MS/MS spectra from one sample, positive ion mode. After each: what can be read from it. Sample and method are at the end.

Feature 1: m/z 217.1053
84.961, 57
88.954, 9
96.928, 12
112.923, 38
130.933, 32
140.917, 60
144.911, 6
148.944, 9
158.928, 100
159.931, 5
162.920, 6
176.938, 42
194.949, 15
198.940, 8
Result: Likely inorganic or metal-containing ion. Estimated probability 0.80. Eluted at 0.2 min.

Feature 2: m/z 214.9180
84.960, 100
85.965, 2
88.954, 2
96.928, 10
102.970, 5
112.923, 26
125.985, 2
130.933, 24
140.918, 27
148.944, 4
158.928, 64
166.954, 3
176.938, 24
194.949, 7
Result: Likely inorganic or metal-containing ion. Estimated probability 0.80. Eluted at 0.2 min.

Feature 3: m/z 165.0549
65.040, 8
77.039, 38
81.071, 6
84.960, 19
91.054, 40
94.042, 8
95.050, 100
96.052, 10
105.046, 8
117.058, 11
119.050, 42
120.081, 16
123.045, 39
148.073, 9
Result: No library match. No formula scored well. Neutral losses: C2H2O to 123.045, CH2O2 to 119.050, C2H2O3 to 91.054. Small ions: 123.045 C7H7O2+, 95.050 C6H7O+, 91.054 C7H7+, 77.039 C6H5+. Possible markers: 91.054 (benzyl or tropylium). Eluted at 0.3 min.

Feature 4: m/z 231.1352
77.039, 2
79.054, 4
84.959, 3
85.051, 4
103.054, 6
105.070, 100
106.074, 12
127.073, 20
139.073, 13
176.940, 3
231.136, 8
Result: Ion C11H15N6+, likely [M+H]+ of C11H14N6; structure open. Likely class: Benzene and substituted derivatives. Estimated probability 0.79. Eluted at 3.6 min.
Ranked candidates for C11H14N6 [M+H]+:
2-N-[(2-methylphenyl)methyl]-1,3,5-triazine-2,4,6-triamine, Cc1ccccc1CNc1nc(N)nc(N)n1, p=0.50
2-N-[(4-methylphenyl)methyl]-1,3,5-triazine-2,4,6-triamine, Cc1ccc(CNc2nc(N)nc(N)n2)cc1, p=0.04
something else, p=0.46
Assigned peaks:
231.136: C11H15N6+ precursor
79.054: C6H7+ loss of C5H8N6

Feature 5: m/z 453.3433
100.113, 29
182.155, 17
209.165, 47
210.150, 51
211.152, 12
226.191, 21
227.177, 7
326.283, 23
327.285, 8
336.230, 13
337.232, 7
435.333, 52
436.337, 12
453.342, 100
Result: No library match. No formula scored well. Neutral losses: H2O to 435.333. Small ions: 100.113 C6H14N+. Eluted at 3.9 min.

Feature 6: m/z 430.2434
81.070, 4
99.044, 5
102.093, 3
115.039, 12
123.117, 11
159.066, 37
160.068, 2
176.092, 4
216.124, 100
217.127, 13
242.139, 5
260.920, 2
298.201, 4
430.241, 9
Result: Likely COC(=O)CCC(=O)OCCN1C(C)(C)CC(OC(=O)CCC(=O)OC)CC1(C)C (C21H35NO8, [M+H]+). Estimated probability 0.78. Eluted at 4.0 min.
Ranked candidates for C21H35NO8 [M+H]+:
COC(=O)CCC(=O)OCCN1C(C)(C)CC(OC(=O)CCC(=O)OC)CC1(C)C, p=0.78
something else, p=0.22
Assigned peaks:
430.241: C21H36NO8+ precursor
242.139: C12H20NO4+ loss of C9H16O4
216.124: C10H18NO4+
176.092: C7H14NO4+
159.066: C7H11O4+
123.117: C9H15+
115.039: C5H7O3+
99.044: C5H7O2+
81.070: C6H9+

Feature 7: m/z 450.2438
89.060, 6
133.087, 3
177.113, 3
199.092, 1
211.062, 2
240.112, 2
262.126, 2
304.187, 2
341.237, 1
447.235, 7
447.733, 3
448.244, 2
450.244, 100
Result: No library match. No formula scored well. Neutral losses: C6H10O4 to 304.187. Small ions: 89.060 C4H9O2+. Possible markers: 89.060 (polyethylene glycol unit). Eluted at 4.3 min.

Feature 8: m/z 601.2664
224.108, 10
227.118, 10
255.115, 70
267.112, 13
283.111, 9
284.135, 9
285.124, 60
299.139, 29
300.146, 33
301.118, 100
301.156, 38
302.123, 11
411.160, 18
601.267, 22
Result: Ion C33H37N4O7+, likely [M+H]+ of C33H36N4O7; structure open. Estimated probability 0.97. Eluted at 4.3 min.
Assigned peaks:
601.267: C33H37N4O7+ precursor
411.160: C27H23O4+ loss of C6H14N4O3
301.156: C17H21N2O3+
300.146: C14H22NO6+
285.124: C16H17N2O3+
267.112: C13H17NO5+•
255.115: C15H15N2O2+
224.108: C15H14NO+

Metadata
Organism: Homo sapiens
Mass spectrometer: maXis
Preparation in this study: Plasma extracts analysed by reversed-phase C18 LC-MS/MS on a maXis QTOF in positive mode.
Material: blood plasma
Method: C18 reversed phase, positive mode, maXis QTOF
Project: ONR - Human-Plasma - QTOF
Repository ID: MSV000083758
